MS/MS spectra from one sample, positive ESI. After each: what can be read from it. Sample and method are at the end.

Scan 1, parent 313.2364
71.086:49 = C5H11+;
81.070:60 = C6H9+;
83.086:47 = C6H11+;
85.101:20 = C6H13+;
93.070:29 = C7H9+;
95.086:76 = C7H11+;
107.085:32 = C8H11+;
109.101:100 = C8H13+;
121.101:30 = C9H13+;
123.117:27 = C9H15+;
125.096:18 = C8H13O+;
135.117:21 = C10H15+;
277.216:61 = C18H29O2+;
295.225:99
Assignment: Ion C18H33O4+, likely [M+H]+ of C18H32O4; structure open. It comes off at 11.3 min.

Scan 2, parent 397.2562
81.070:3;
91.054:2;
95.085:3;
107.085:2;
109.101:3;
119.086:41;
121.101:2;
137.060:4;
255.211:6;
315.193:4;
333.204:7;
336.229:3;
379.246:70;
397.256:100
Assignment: Tentative composition C22H37O6+. This scan alone may not settle the call. It comes off at 11.3 min.

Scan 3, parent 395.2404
81.070:1;
83.086:1 = C6H11+;
95.085:1 = C7H11+;
97.101:1;
100.112:1;
118.122:3;
163.040:1;
233.027:1;
281.136:1;
349.235:28 = C19H34NaO4+;
377.228:1;
395.240:100 = precursor
Assignment: Tentative composition C20H36NaO6+. It comes off at 11.3 min.

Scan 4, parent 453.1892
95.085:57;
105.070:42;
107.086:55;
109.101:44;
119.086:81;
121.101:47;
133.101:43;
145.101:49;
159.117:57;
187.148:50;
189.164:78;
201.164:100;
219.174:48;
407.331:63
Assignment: Low-mass fragments fit 159.117 C12H15+, 145.101 C11H13+, 133.101 C10H13+, 121.101 C9H13+, 119.086 C9H11+, 109.101 C8H13+, 107.086 C8H11+, 105.070 C8H9+, 95.085 C7H11+. Candidate ion formulas, none certain: C26H29O7+, score 0.35. It comes off at 11.2 min.

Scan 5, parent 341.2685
79.054:34 = C6H7+;
81.070:61 = C6H9+;
93.070:56 = C7H9+;
95.085:47 = C7H11+;
97.101:29 = C7H13+;
107.085:38 = C8H11+;
109.101:50 = C8H13+;
119.086:27 = C9H11+;
121.101:29 = C9H13+;
135.117:30 = C10H15+;
137.096:25 = C9H13O+;
173.117:25 = C9H17O3+;
277.216:100 = C18H29O2+;
295.226:36 = C18H31O3+
Assignment: A weak lead: FA 18:2;O2 ethyl ester, C20H36O4, [M+H]+. It comes off at 11.1 min.

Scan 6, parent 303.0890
79.054:6 = C6H7+;
81.070:3;
91.054:38 = C7H7+;
93.070:12 = C7H9+;
95.049:8 = C6H7O+;
95.085:16;
103.054:4;
105.070:86 = C8H9+;
117.070:10 = C9H9+;
119.086:100 = C9H11+;
123.080:54 = C8H11O+;
147.080:37 = C10H11O+;
149.096:4;
165.091:20
Assignment: Tentative composition C16H15O6+. It comes off at 11.2 min.

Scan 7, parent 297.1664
81.070:1 = C6H9+;
95.085:2 = C7H11+;
105.070:1;
107.085:1;
123.080:1;
132.044:1;
133.065:14 = C9H9O+;
207.136:9 = C11H20NaO2+;
223.131:34 = C11H20NaO3+;
251.125:4 = C12H20NaO4+;
279.225:1;
297.167:100 = precursor
Assignment: Ion C14H26NaO5+, likely [M+Na]+ of C14H26O5; structure open. This ion alone may not settle the call. It comes off at 11.1 min.

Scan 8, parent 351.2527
79.054:41 = C6H7+;
81.070:44 = C6H9+;
93.070:67 = C7H9+;
95.085:38 = C7H11+;
105.070:47 = C8H9+;
107.086:47 = C8H11+;
119.086:45 = C9H11+;
121.101:44 = C9H13+;
133.101:51 = C10H13+;
135.117:42 = C10H15+;
147.117:53 = C11H15+;
241.195:39 = C18H25+;
259.205:100 = C18H27O+;
351.252:64 = precursor
Assignment: Ion C21H35O4+, likely [M+H]+ of C21H34O4; structure open. It comes off at 11.2 min.

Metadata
Sample origin: Solanum lycopersicum
Mass spectrometer: Q Exactive
Preparation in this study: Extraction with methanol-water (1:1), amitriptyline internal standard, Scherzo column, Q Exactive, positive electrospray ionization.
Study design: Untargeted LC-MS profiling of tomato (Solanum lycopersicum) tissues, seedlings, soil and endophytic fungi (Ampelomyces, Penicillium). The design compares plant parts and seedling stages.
Sample: method: Scherzo column, positive ESI, Q Exactive; material: Roots; extract: methanol-water (1:1)
Title: Tomato Endophyte Positive Mode
